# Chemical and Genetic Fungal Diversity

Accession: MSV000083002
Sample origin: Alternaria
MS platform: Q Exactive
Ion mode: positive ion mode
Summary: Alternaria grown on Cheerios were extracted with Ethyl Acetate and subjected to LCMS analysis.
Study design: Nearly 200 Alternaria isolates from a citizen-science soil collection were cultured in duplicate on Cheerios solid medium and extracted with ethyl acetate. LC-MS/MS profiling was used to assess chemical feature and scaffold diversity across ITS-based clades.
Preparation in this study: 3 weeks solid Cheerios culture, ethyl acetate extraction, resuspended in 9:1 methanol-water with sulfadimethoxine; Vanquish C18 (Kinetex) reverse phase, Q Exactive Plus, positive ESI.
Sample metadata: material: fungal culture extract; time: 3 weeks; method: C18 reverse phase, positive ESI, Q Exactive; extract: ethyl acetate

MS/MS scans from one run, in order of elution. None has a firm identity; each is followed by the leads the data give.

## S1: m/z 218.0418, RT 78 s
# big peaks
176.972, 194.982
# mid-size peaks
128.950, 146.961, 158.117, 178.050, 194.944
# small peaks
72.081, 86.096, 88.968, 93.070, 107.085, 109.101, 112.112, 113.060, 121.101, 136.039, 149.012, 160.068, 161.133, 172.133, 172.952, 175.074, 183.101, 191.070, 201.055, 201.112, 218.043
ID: Likely formula C9H9NO4 ([M+Na]+, ion C9H9NNaO4+). Much of the strong signal is not assigned to this ion.

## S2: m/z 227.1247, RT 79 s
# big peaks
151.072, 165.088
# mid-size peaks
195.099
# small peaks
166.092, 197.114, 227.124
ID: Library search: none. Ranked ion formulas (unconfirmed): C10H20NaO4+ (77% of fragment height). Mass differences fit CH4O to 195.099.

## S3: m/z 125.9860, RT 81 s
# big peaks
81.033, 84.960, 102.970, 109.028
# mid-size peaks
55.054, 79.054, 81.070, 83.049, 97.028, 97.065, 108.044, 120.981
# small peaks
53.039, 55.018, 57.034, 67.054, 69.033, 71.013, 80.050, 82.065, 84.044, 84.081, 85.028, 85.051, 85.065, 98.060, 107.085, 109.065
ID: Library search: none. No formula scored well.

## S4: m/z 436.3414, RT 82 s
# big peaks
149.023 [C8H5O3+]
# mid-size peaks
57.070 [C4H9+], 71.086 [C5H11+], 167.033 [C8H7O4+]
# small peaks
91.925, 150.026, 256.917, 272.080, 272.889, 304.737, 305.865, 326.910, 341.801, 372.036, 373.028, 420.977
ID: [M+NH4]+ of C26H42O4; a weak lead is Diisononyl phthalate, CC(C)CCCCCCOC(=O)c1ccccc1C(=O)OCCCCCCC(C)C or something close to it. Likely class: Benzene and substituted derivatives. This scan alone may not settle the call.
Structure candidates for C26H42O4 [M+NH4]+, most likely first: Diisononyl phthalate, CC(C)CCCCCCOC(=O)c1ccccc1C(=O)OCCCCCCC(C)C 41% | bis(3,5,5-trimethylhexyl) benzene-1,3-dicarboxylate, CC(CCOC(=O)c1cccc(C(=O)OCCC(C)CC(C)(C)C)c1)CC(C)(C)C 5% | bis(7-methyloctyl) benzene-1,4-dicarboxylate, CC(C)CCCCCCOC(=O)c1ccc(C(=O)OCCCCCCC(C)C)cc1 4% | bis(2-ethylheptyl) benzene-1,4-dicarboxylate, CCCCCC(CC)COC(=O)c1ccc(C(=O)OCC(CC)CCCCC)cc1 4% | Dinonyl phthalate, CCCCCCCCCOC(=O)c1ccccc1C(=O)OCCCCCCCCC 4% | something else 42%

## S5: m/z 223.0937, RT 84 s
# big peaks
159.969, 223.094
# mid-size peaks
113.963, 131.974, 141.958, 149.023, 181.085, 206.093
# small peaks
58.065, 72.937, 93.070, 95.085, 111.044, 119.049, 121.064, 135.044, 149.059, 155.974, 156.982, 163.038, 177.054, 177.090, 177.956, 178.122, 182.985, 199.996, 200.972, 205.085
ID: The ion is C10H16NaO4+. This ion alone may not settle the call.

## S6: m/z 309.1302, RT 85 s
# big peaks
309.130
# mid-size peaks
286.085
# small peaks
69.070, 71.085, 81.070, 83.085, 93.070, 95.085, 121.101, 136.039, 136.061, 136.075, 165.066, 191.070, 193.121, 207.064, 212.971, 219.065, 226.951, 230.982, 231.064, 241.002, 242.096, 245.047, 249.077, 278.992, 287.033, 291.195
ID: Best ion formula, uncertain: C14H22NaO6+. This scan alone may not settle the call.

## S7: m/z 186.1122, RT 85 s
# big peaks
57.070 [C4H9+ (C5H7NO3 lost)], 85.028 [C4H5O2+ (C5H11NO lost)], 102.055 [C4H8NO2+ (C5H8O lost)], 102.091 [C5H12NO+ (C4H4O2 lost)]
# mid-size peaks
81.070 [C6H9+ (C3H7NO3 lost)], 85.065 [C5H9O+ (C4H7NO2 lost)], 121.101
# small peaks
58.073, 67.054 [C5H7+ (C4H9NO3 lost)], 70.065, 79.054 [C6H7+ (C3H9NO3 lost)], 84.959, 93.070 [C7H9+ (C2H7NO3 lost)], 122.104, 123.080, 123.117, 125.060, 140.079, 149.096, 167.106
ID: Likely formula C9H15NO3 ([M+H]+, ion C9H16NO3+).
Structure candidates for C9H15NO3 [M+H]+, most likely first: CC(=O)CC(=O)NC(=O)CC(C)C (in silico) 7% | 2-methyl-N-(3-oxobutanoyl)butanamide, CCC(C)C(=O)NC(=O)CC(C)=O 6% | N-(3-oxobutanoyl)pentanamide, CCCCC(=O)NC(=O)CC(C)=O 4% | something else 83%

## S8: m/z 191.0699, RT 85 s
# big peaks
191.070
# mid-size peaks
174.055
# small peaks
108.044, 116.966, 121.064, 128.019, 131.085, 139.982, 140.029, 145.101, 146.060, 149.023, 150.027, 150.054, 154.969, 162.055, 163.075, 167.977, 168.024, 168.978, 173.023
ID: Best ion formula, uncertain: C11H11O3+. This scan alone may not settle the call.

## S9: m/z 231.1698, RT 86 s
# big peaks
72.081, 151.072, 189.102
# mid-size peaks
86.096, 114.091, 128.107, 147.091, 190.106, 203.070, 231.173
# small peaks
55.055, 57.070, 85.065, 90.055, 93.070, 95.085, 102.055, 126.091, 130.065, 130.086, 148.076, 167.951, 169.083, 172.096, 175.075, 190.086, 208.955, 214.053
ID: The ion is C11H23N2O3+. This scan alone may not settle the call.

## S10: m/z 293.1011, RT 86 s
# big peaks
257.080 [C15H13O4+ (2 H2O lost)], 275.091 [C15H15O5+ (H2O lost)]
# mid-size peaks
229.086 [C14H13O3+ (CH2O2 + H2O lost)], 288.052
# small peaks
69.033, 81.070 [C6H9+], 95.085 [C7H11+ (C8H6O6 lost)], 136.061, 139.072, 151.073, 187.086, 188.070, 189.101, 198.067, 201.091 [C13H13O2+ (C2H4O4 lost)], 203.106, 205.097, 211.075, 213.090 [C14H13O2+ (CH4O4 lost)], 231.112, 239.069, 258.084, 262.104, 270.042, 275.200, 293.098 [C15H17O6+ (precursor)]
ID: [M+H]+ of C15H16O6, probably Altenuene, COc1cc(O)c2c(c1)C1=CC(O)C(O)CC1(C)OC2=O.
Structure candidates for C15H16O6 [M+H]+, most likely first: Altenuene, COc1cc(O)c2c(c1)C1=CC(O)C(O)CC1(C)OC2=O 88% | something else 12%

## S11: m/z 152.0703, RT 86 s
# big peaks
110.060 [C6H8NO+ (C2H2O lost)]
# mid-size peaks
152.069 [C8H10NO2+ (precursor)]
# small peaks
84.055, 88.023, 93.070, 107.085, 111.044 [C6H7O2+ (C2H3N lost)], 111.063, 111.080, 111.968, 125.059, 129.979, 135.080, 135.091
ID: [M+H]+ of C8H9NO2; best candidate, uncertain: Acetaminophen, CC(=O)Nc1ccc(O)cc1.
Structure candidates for C8H9NO2 [M+H]+, most likely first: Acetaminophen, CC(=O)Nc1ccc(O)cc1 51% | 3-Acetamidophenol, CC(=O)Nc1cccc(O)c1 13% | N-(6-oxocyclohexa-1,4-dien-1-yl)acetamide, CC(=O)NC1=CCC=CC1=O 3% | something else 33%

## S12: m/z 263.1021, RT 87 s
# big peaks
91.054 [C7H7+ (C6H8N2O4 lost)], 175.086 [C10H11N2O+ (C3H4O3 lost)], 203.081 [C11H11N2O2+ (C2H4O2 lost)], 223.094, 245.092 [C13H13N2O3+ (H2O lost)]
# mid-size peaks
81.070 [C6H9+ (C7H6N2O4 lost)], 95.085 [C7H11+ (C6H4N2O4 lost)], 109.101, 130.065 [C9H8N+ (C4H7NO4 lost)], 139.072, 245.226
# small peaks
67.054 [C5H7+ (C8H8N2O4 lost)], 93.070 [C7H9+ (C6H6N2O4 lost)], 107.085 [C8H11+ (C5H4N2O4 lost)], 119.086 [C9H11+ (C4H4N2O4 lost)], 121.101 [C9H13+ (C4H2N2O4 lost)], 123.116, 133.101 [C10H13+ (C3H2N2O4 lost)], 135.117 [C10H15+ (C3N2O4 lost)], 147.116 [C11H15+ (C2N2O4 lost)], 149.132, 157.075 [C10H9N2+ (C3H6O4 lost)], 161.132, 216.018, 217.050 [C12H9O4+ (CH6N2 lost)], 217.084, 219.065 [C12H11O4+ (CH4N2 lost)], 246.096
ID: Likely formula C13H14N2O4 ([M+H]+, ion C13H15N2O4+). Likely class: Carboxylic acids and derivatives.
Structure candidates for C13H14N2O4 [M+H]+, most likely first: O=C(O)CC1NC(=O)C(Cc2ccccc2)NC1=O 46% | something else 54%

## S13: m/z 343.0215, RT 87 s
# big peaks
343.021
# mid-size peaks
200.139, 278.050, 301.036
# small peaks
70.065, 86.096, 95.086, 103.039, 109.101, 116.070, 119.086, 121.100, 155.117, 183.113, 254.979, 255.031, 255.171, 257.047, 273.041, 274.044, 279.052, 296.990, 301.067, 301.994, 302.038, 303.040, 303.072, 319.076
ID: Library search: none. No formula scored well. Low-mass fragments fit 119.086 C9H11+, 116.070 C5H10NO2+, 109.101 C8H13+, 103.039 C4H7O3+, 95.086 C7H11+, 86.096 C5H12N+, 70.065 C4H8N+.

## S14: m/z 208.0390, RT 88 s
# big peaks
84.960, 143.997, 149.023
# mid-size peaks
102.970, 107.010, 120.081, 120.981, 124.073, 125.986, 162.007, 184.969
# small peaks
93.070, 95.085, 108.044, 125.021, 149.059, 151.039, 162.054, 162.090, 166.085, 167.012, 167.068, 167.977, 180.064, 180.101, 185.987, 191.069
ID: Likely inorganic or metal-containing ion. This scan alone may not settle the call.

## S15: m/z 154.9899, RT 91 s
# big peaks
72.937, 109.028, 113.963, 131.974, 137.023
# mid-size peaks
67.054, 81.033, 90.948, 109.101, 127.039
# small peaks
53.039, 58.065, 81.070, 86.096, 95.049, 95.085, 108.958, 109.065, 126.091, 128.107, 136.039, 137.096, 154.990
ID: Reads as iron adduct ion (FeC4H7N2O+).
